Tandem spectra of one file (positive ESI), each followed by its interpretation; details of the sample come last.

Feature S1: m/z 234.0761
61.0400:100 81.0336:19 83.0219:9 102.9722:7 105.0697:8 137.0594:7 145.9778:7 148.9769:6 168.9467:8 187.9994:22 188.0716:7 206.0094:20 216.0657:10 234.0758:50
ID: Fragments with one fitting formula: 105.0697 C8H9+, 81.0336 C5H5O+. Elutes at 0.2 min.

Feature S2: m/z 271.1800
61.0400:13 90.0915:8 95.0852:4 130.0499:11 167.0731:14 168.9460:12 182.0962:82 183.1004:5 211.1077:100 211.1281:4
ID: [M+H]+ of C17H22N2O, probably Doxylamine, CN(C)CCOC(C)(c1ccccc1)c1ccccn1. Much of the strong signal is not assigned to this ion. Elutes at 0.2 min.

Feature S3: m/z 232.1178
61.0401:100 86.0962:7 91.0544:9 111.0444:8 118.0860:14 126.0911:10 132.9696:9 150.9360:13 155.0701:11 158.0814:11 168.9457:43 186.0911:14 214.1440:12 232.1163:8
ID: Best ion formula, uncertain: C10H18NO5+. Another ion of the same compound would help confirm this. Much of the strong signal is not assigned to this ion. Elutes at 0.2 min.

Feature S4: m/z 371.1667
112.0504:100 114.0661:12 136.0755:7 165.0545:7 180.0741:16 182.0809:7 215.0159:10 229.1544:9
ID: Fragments with one fitting formula: 136.0755 C8H10NO+, 114.0661 C4H8N3O+, 112.0504 C4H6N3O+. Tentative formulas, best first: C14H23N6O6+, score 0.40. Elutes at 0.4 min.

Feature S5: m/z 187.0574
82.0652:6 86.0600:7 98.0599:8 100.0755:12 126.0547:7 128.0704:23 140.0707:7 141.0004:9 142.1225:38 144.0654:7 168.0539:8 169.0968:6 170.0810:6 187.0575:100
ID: Fragments with one fitting formula: 82.0652 C5H8N+. Elutes at 0.4 min.

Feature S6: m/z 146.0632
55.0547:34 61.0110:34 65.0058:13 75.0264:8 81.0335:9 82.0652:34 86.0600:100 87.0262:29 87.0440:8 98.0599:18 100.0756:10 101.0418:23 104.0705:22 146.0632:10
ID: Composition C6H12NOS+; not identified further. This scan alone may not settle the call. (p = 0.93). Elutes at 0.4 min.
Fragment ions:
  146.0632: precursor
  101.0418: C5H9S+
  100.0756: C5H10NO+
  98.0599: C5H8NO+
  87.0262: C4H7S+
  86.0600: C4H8NO+
  82.0652: C5H8N+
  81.0335: C5H5O+
  75.0264: C3H7S+
  65.0058: CH5OS+
  61.0110: C2H5S+
  55.0547: C4H7+

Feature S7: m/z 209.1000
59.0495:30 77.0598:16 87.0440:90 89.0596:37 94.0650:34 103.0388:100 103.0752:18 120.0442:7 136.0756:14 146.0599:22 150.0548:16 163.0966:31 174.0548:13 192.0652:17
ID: Fragments with one fitting formula: 103.0752 C5H11O2+, 103.0388 C4H7O3+, 89.0596 C4H9O2+, 87.0440 C4H7O2+, 59.0495 C3H7O+. Possible markers: 89.0596 (polyethylene glycol unit). Elutes at 0.5 min.

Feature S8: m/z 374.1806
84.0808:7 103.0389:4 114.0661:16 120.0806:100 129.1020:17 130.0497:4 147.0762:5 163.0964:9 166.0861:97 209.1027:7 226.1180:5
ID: Fragments with one fitting formula: 163.0964 C7H15O4+, 147.0762 C5H11N2O3+, 129.1020 C6H13N2O+, 120.0806 C8H10N+, 114.0661 C4H8N3O+, 84.0808 C5H10N+. Possible markers: 120.0806 (phenylalanine immonium). Elutes at 0.5 min.

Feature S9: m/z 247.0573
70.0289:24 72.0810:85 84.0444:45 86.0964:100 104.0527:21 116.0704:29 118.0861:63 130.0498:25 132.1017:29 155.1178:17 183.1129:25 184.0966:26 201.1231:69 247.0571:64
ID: Fragments with one fitting formula: 130.0498 C5H8NO3+, 118.0861 C5H12NO2+, 116.0704 C5H10NO2+, 86.0964 C5H12N+, 84.0444 C4H6NO+, 72.0810 C4H10N+, 70.0289 C3H4NO+. Possible markers: 86.0964 (leucine or isoleucine immonium), 84.0444 (glutamate or glutamine fragment). Elutes at 0.5 min.

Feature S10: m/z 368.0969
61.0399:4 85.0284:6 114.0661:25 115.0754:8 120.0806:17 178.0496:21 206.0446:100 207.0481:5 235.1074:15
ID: C16H18NO9+; most likely C16H17NO9 as [M+H]+. No structure assigned. (p = 0.73). Elutes at 0.6 min.
Fragment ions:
  206.0446: C10H8NO4+
  178.0496: C9H8NO3+
  120.0806: C8H10N+
  115.0754: C6H11O2+
  85.0284: C4H5O2+

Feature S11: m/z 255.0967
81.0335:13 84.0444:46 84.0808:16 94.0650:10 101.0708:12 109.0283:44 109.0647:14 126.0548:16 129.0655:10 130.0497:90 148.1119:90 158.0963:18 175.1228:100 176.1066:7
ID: Composition C11H15N2O5+; not identified further. (p = 1.00). Elutes at 0.6 min.
Fragment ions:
  148.1119: C10H14N+
  130.0497: C5H8NO3+
  129.0655: C5H9N2O2+
  126.0548: C6H8NO2+
  109.0647: C7H9O+
  109.0283: C6H5O2+
  101.0708: C4H9N2O+
  94.0650: C6H8N+
  84.0808: C5H10N+
  84.0444: C4H6NO+
  81.0335: C5H5O+

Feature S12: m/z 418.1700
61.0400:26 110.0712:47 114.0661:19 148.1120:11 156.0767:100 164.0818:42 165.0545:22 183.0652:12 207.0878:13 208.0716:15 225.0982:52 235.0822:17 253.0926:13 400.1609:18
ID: Tentatively NC(CC(=O)O)C(=O)NC(Cc1cnc[nH]1)C(=O)NC(Cc1ccccc1)C(=O)O or a related isomer (C19H23N5O6, [M+H]+). (p = 0.52). Elutes at 0.7 min.
Candidates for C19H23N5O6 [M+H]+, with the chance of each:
  0.26 NC(CC(=O)O)C(=O)NC(Cc1cnc[nH]1)C(=O)NC(Cc1ccccc1)C(=O)O
  0.74 not listed
Fragment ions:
  400.1609: C19H22N5O5+
  253.0926: C10H13N4O4+
  235.0822: C10H11N4O3+
  225.0982: C9H13N4O3+
  208.0716: C9H10N3O3+
  207.0878: C9H11N4O2+
  183.0652: C9H11O4+
  165.0545: C9H9O3+
  164.0818: C8H10N3O+
  156.0767: C6H10N3O2+
  148.1120: C10H14N+
  114.0661: C4H8N3O+
  110.0712: C5H8N3+

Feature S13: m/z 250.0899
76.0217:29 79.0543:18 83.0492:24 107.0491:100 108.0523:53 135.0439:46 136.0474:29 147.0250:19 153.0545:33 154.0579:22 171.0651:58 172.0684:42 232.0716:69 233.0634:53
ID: Precursor loses NH3 to 233.0634. Fragments with one fitting formula: 107.0491 C7H7O+, 83.0492 C5H7O+, 79.0543 C6H7+. Elutes at 0.7 min.

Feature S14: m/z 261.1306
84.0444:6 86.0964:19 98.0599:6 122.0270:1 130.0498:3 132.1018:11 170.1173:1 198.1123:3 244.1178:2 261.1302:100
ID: Fragments with one fitting formula: 132.1018 C6H14NO2+, 98.0599 C5H8NO+, 86.0964 C5H12N+, 84.0444 C4H6NO+. Possible markers: 86.0964 (leucine or isoleucine immonium), 84.0444 (glutamate or glutamine fragment). Elutes at 0.7 min.

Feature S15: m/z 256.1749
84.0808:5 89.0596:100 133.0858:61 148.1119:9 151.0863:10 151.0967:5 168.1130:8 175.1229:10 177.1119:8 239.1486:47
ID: [M+NH4]+ of C10H22O6; best candidate, uncertain: pentaethylene glycol, OCCOCCOCCOCCOCCO. (p = 0.57). Elutes at 0.7 min.
Candidates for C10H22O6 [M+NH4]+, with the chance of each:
  0.57 pentaethylene glycol, OCCOCCOCCOCCOCCO
  0.43 not listed
Fragment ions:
  239.1486: C10H23O6+
  177.1119: C8H17O4+
  151.0967: C6H15O4+
  133.0858: C6H13O3+
  89.0596: C4H9O2+

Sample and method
Organism or sample type: Homo sapiens
Mass spectrometer: Q Exactive
Preparation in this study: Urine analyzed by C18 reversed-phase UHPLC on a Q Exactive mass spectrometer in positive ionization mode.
Material: urine
Method: C18 RP-UHPLC positive mode, Q Exactive
Clinical group: type 1 diabetes
Title: SEED Grants - - Urine
